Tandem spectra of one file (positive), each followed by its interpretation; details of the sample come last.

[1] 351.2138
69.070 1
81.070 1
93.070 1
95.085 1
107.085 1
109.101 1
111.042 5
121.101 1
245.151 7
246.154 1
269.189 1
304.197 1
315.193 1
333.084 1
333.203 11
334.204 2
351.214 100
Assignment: Likely formula C18H32O5 ([M+Na]+, ion C18H32NaO5+). Retention time: 232 s.
Fragment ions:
- m/z 69.070 C5H9+
- m/z 81.070 C6H9+
- m/z 93.070 C7H9+
- m/z 95.085 C7H11+
- m/z 107.085 C8H11+
- m/z 109.101 C8H13+
- m/z 111.042 C4H8NaO2+
- m/z 245.151 C14H22NaO2+
- m/z 333.203 C18H30NaO4+
- m/z 351.214 C18H32NaO5+ precursor

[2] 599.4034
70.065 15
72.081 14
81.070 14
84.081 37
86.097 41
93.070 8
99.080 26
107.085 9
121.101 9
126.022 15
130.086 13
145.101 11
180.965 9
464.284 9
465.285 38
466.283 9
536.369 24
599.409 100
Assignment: Low-mass fragments fit 145.101 C11H13+, 107.085 C8H11+, 93.070 C7H9+, 86.097 C5H12N+, 84.081 C5H10N+, 81.070 C6H9+, 72.081 C4H10N+, 70.065 C4H8N+. Often a marker: 86.097 (leucine or isoleucine immonium), 84.081 (lysine or pipecolate immonium), 70.065 (proline immonium); isomers are possible. No formula scored well. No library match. Retention time: 232 s.

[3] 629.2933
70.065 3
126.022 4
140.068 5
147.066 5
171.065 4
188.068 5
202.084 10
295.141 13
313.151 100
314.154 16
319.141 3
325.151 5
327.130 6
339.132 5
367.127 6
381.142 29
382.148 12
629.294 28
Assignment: Likely formula C33H42N4O7 ([M+Na]+, ion C33H42N4NaO7+). Retention time: 233 s.
Fragment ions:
- m/z 140.068 C5H11NNaO2+
- m/z 188.068 C9H11NNaO2+
- m/z 629.294 C33H42N4NaO7+ precursor

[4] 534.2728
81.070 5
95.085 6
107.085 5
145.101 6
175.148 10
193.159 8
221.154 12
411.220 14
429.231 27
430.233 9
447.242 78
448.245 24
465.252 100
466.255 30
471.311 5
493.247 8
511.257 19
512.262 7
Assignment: Low-mass fragments fit 145.101 C11H13+, 95.085 C7H11+. Formula candidates: C25H44NO9S+, score 0.41. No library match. Retention time: 233 s.

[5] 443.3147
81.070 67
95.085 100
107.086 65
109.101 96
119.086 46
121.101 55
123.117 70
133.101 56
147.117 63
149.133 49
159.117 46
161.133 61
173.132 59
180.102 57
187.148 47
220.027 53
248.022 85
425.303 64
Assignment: Ion formula C28H43O4+; adduct and structure open. A better scan would help confirm this. Retention time: 235 s.
Fragment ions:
- m/z 81.070 C6H9+
- m/z 95.085 C7H11+
- m/z 107.086 C8H11+
- m/z 109.101 C8H13+
- m/z 119.086 C9H11+
- m/z 123.117 C9H15+
- m/z 133.101 C10H13+
- m/z 147.117 C11H15+
- m/z 149.133 C11H17+
- m/z 159.117 C12H15+
- m/z 161.133 C12H17+
- m/z 173.132 C13H17+
- m/z 187.148 C14H19+
- m/z 425.303 C28H41O3+

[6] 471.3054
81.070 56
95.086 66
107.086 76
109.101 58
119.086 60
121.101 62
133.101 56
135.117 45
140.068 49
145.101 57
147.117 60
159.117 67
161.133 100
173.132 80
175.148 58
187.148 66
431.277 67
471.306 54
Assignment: Formula candidates: C24H43N2O7+, score 0.72. Top candidate: [M+H]+ of C24H42N2O7. Assuming C24H43N2O7+: fragments: 431.277 C21H39N2O7+, 187.148 C14H19+, 175.148 C13H19+, 173.132 C13H17+, 161.133 C12H17+, 159.117 C12H15+, 147.117 C11H15+, 145.101 C11H13+, 135.117 C10H15+, 133.101 C10H13+, 119.086 C9H11+, 109.101 C8H13+, 107.086 C8H11+, 95.086 C7H11+, 81.070 C6H9+. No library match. Retention time: 236 s.

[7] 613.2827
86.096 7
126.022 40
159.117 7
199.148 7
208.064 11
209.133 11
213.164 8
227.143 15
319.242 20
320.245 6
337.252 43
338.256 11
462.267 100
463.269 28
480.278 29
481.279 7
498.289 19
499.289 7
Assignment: [M+NH4]+ of C26H45NO10S2; a weak lead is 3-Sulfocholyltaurine, CC(CCC(=O)NCCS(=O)(=O)O)C1CCC2C3C(O)CC4CC(OS(=O)(=O)O)CCC4(C)C3CC(O)C12C or something close to it. Class: Steroids and steroid derivatives. Retention time: 236 s.
Fragment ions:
- m/z 86.096 C5H12N+
- m/z 126.022 C2H8NO3S+
- m/z 159.117 C12H15+
- m/z 199.148 C15H19+
- m/z 208.064 C7H14NO4S+
- m/z 213.164 C16H21+
- m/z 227.143 C16H19O+
- m/z 498.289 C23H48NO6S2+
Chance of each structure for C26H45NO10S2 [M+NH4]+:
- 0.28 3-Sulfocholyltaurine, CC(CCC(=O)NCCS(=O)(=O)O)C1CCC2C3C(O)CC4CC(OS(=O)(=O)O)CCC4(C)C3CC(O)C12C
- 0.14 CC(CCC(=O)NCCS(=O)(=O)O)C1CCC2C3C(OS(=O)(=O)O)CC4CC(O)CCC4(C)C3CC(O)C12C
- 0.03 CC(CCC(=O)NCCS(=O)(=O)O)C1CCC2C3C(O)CC4CC(O)CCC4(C)C3CC(OS(=O)(=O)O)C12C (in silico)
- 0.55 none of these

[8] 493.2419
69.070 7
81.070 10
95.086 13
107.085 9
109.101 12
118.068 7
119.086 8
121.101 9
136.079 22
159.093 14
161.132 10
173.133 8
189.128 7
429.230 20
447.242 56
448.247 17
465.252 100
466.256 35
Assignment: Ion formula probably C26H37O9+. A better scan would help confirm this. Retention time: 237 s.

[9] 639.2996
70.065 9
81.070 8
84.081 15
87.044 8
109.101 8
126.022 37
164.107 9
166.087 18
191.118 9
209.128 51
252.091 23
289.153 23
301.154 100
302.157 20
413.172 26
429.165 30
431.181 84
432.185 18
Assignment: Low-mass fragments fit 109.101 C8H13+, 87.044 C4H7O2+, 84.081 C5H10N+, 81.070 C6H9+, 70.065 C4H8N+. Often a marker: 84.081 (lysine or pipecolate immonium); isomers are possible. No formula scored well. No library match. Retention time: 238 s.

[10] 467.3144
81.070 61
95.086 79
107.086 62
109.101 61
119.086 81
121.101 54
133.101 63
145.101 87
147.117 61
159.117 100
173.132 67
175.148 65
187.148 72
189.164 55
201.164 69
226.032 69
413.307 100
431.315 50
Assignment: Low-mass fragments fit 173.132 C13H17+, 159.117 C12H15+, 147.117 C11H15+, 145.101 C11H13+, 133.101 C10H13+, 119.086 C9H11+, 109.101 C8H13+, 107.086 C8H11+, 95.086 C7H11+, 81.070 C6H9+. No formula scored well. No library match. Retention time: 239 s.

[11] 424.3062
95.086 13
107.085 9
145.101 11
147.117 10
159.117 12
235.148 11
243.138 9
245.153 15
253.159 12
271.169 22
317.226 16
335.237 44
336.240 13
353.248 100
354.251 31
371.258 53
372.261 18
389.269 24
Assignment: Likely 7-Ketodeoxycholic acid, CC(CCC(=O)O)C1CCC2C3C(=O)CC4CC(O)CCC4(C)C3CC(O)C12C or a close isomer (C24H38O5, [M+NH4]+). A better scan would help confirm this. Retention time: 240 s.
Fragment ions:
- m/z 95.086 C7H11+
- m/z 107.085 C8H11+
- m/z 145.101 C11H13+
- m/z 147.117 C11H15+
- m/z 159.117 C12H15+
- m/z 335.237 C24H31O+
- m/z 353.248 C24H33O2+
- m/z 371.258 C24H35O3+
- m/z 389.269 C24H37O4+
Chance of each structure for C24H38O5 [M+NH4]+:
- 0.46 7-Ketodeoxycholic acid, CC(CCC(=O)O)C1CCC2C3C(=O)CC4CC(O)CCC4(C)C3CC(O)C12C
- 0.07 CC(CCC(=O)O)C1CCC2C3C(=O)CC4CC(O)CCC4(C)C3C(O)CC12C
- 0.03 CC(CCC(=O)O)C1CCC2C3CCC4CC(O)CC(=O)C4(C)C3CC(O)C12C
- 0.44 none of these

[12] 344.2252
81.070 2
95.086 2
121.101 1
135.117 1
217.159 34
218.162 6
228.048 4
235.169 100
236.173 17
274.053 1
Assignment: Formula candidates: C18H34NO3S+, score 0.47. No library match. Retention time: 241 s.

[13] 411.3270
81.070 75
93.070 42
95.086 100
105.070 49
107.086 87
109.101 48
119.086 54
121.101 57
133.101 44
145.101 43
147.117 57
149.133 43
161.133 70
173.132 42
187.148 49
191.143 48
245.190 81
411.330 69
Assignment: Low-mass fragments fit 173.132 C13H17+, 161.133 C12H17+, 149.133 C11H17+, 147.117 C11H15+, 145.101 C11H13+, 133.101 C10H13+, 119.086 C9H11+, 109.101 C8H13+, 107.086 C8H11+, 105.070 C8H9+, 95.086 C7H11+, 93.070 C7H9+, 81.070 C6H9+. No formula scored well. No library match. Retention time: 243 s.

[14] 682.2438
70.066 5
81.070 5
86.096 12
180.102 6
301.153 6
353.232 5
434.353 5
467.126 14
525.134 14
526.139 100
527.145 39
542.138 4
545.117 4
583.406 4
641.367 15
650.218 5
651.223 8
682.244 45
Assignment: Low-mass fragments fit 86.096 C5H12N+, 81.070 C6H9+. Formula candidates: C42H36NO8+, score 0.19. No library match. Retention time: 243 s.

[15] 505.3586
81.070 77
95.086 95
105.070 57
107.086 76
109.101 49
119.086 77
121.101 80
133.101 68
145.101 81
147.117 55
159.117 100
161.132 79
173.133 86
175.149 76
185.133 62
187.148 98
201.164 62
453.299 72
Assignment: Low-mass fragments fit 173.133 C13H17+, 161.132 C12H17+, 159.117 C12H15+, 147.117 C11H15+, 145.101 C11H13+, 133.101 C10H13+, 119.086 C9H11+, 109.101 C8H13+, 107.086 C8H11+, 105.070 C8H9+, 95.086 C7H11+, 81.070 C6H9+. No formula scored well. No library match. Retention time: 245 s.

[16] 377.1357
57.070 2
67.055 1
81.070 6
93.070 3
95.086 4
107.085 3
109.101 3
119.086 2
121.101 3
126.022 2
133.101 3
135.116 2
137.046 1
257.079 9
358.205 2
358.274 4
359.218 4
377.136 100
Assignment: Low-mass fragments fit 135.116 C10H15+, 133.101 C10H13+, 119.086 C9H11+, 109.101 C8H13+, 107.085 C8H11+, 95.086 C7H11+, 93.070 C7H9+, 81.070 C6H9+, 67.055 C5H7+, 57.070 C4H9+. No formula scored well. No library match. Retention time: 245 s.

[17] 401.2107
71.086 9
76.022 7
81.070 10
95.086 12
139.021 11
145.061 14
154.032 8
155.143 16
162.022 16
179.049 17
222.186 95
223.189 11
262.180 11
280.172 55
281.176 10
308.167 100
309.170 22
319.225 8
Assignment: Likely formula C19H32N2O5S ([M+H]+, ion C19H33N2O5S+). Retention time: 246 s.
Fragment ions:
- m/z 71.086 C5H11+
- m/z 76.022 C2H6NS+
- m/z 81.070 C6H9+
- m/z 95.086 C7H11+
- m/z 139.021 C7H7OS+
- m/z 145.061 C5H9N2O3+
- m/z 154.032 C7H8NOS+
- m/z 155.143 C10H19O+
- m/z 162.022 C5H8NO3S+
- m/z 222.186 C14H24NO+
- m/z 262.180 C16H24NO2+
- m/z 280.172 C16H26NOS+
- m/z 308.167 C17H26NO2S+
- m/z 319.225 C15H31N2O5+

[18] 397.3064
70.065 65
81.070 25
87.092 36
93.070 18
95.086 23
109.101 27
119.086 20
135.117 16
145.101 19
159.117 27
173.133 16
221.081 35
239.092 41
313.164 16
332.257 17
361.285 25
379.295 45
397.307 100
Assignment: Ion formula probably C22H41N2O4+. Retention time: 247 s.
Fragment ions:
- m/z 70.065 C4H8N+
- m/z 81.070 C6H9+
- m/z 87.092 C4H11N2+
- m/z 93.070 C7H9+
- m/z 95.086 C7H11+
- m/z 109.101 C8H13+
- m/z 119.086 C9H11+
- m/z 135.117 C10H15+
- m/z 145.101 C11H13+
- m/z 159.117 C12H15+
- m/z 173.133 C13H17+
- m/z 332.257 C21H34NO2+
- m/z 361.285 C22H37N2O2+
- m/z 379.295 C22H39N2O3+
- m/z 397.307 C22H41N2O4+ precursor

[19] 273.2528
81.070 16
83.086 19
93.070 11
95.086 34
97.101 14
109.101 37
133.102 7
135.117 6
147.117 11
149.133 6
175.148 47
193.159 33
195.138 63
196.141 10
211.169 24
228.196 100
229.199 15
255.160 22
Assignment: Mass differences fit C2H7N to 228.196. Low-mass fragments fit 97.101 C7H13+, 83.086 C6H11+. No formula scored well. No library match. Retention time: 247 s.

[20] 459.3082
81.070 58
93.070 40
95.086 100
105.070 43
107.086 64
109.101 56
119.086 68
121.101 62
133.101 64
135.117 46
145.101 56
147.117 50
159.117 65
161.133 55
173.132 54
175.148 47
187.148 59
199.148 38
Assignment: Ion formula C28H43O5+; adduct and structure open. A better scan would help confirm this. Retention time: 248 s.
Fragment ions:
- m/z 81.070 C6H9+
- m/z 93.070 C7H9+
- m/z 95.086 C7H11+
- m/z 105.070 C8H9+
- m/z 107.086 C8H11+
- m/z 109.101 C8H13+
- m/z 119.086 C9H11+
- m/z 133.101 C10H13+
- m/z 135.117 C10H15+
- m/z 145.101 C11H13+
- m/z 147.117 C11H15+
- m/z 159.117 C12H15+
- m/z 161.133 C12H17+
- m/z 173.132 C13H17+
- m/z 175.148 C13H19+
- m/z 187.148 C14H19+
- m/z 199.148 C15H19+

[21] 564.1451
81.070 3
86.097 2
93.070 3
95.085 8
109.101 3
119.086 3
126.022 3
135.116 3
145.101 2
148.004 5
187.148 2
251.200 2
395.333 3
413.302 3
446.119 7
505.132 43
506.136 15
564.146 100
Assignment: Low-mass fragments fit 145.101 C11H13+, 135.116 C10H15+, 119.086 C9H11+, 109.101 C8H13+, 95.085 C7H11+, 93.070 C7H9+, 86.097 C5H12N+, 81.070 C6H9+. No formula scored well. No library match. Retention time: 248 s.

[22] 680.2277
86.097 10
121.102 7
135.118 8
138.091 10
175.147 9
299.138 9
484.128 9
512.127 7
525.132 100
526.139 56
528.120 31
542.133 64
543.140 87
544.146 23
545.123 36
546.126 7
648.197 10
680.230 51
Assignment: Low-mass fragments fit 135.118 C10H15+, 86.097 C5H12N+. Formula candidates: C42H34NO8+, score 0.12. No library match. Retention time: 248 s.

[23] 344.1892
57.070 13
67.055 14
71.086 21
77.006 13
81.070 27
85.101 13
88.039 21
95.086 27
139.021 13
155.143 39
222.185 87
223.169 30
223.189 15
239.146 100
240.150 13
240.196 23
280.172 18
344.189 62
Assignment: Likely formula C17H29NO4S ([M+H]+, ion C17H30NO4S+). Class: Carboxylic acids and derivatives. Retention time: 249 s.
Fragment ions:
- m/z 57.070 C4H9+
- m/z 67.055 C5H7+
- m/z 71.086 C5H11+
- m/z 77.006 C2H5OS+
- m/z 81.070 C6H9+
- m/z 85.101 C6H13+
- m/z 88.039 C3H6NO2+
- m/z 95.086 C7H11+
- m/z 139.021 C7H7OS+
- m/z 155.143 C10H19O+
- m/z 222.185 C14H24NO+
- m/z 223.169 C14H23O2+
- m/z 239.146 C14H23OS+
- m/z 240.196 C14H26NO2+
- m/z 280.172 C16H26NOS+
- m/z 344.189 C17H30NO4S+ precursor

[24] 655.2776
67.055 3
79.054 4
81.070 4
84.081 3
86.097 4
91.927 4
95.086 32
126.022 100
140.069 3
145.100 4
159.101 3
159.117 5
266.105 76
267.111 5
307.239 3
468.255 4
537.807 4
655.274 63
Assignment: Low-mass fragments fit 159.117 C12H15+, 95.086 C7H11+. No formula scored well. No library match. Retention time: 251 s.

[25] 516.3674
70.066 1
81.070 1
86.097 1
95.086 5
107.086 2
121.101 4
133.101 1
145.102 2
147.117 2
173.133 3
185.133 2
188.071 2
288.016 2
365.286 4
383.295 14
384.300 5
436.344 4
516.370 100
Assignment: Ion formula probably C31H50NO5+. Retention time: 251 s.
Fragment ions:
- m/z 70.066 C4H8N+
- m/z 81.070 C6H9+
- m/z 86.097 C5H12N+
- m/z 95.086 C7H11+
- m/z 107.086 C8H11+
- m/z 133.101 C10H13+
- m/z 145.102 C11H13+
- m/z 147.117 C11H15+
- m/z 173.133 C13H17+
- m/z 185.133 C14H17+
- m/z 188.071 C11H10NO2+
- m/z 365.286 C26H37O+
- m/z 383.295 C26H39O2+
- m/z 436.344 C26H46NO4+
- m/z 516.370 C31H50NO5+ precursor

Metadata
Sample origin: Mus musculus
Mass spectrometer: Q Exactive
Study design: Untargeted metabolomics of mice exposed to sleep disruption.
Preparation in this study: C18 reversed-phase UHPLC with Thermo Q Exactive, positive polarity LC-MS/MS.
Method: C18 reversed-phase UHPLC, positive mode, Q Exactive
Strain: C57BL/6N
Treatment: sleep disruption (group not specified)
Title: ONR MouseStudy
MassIVE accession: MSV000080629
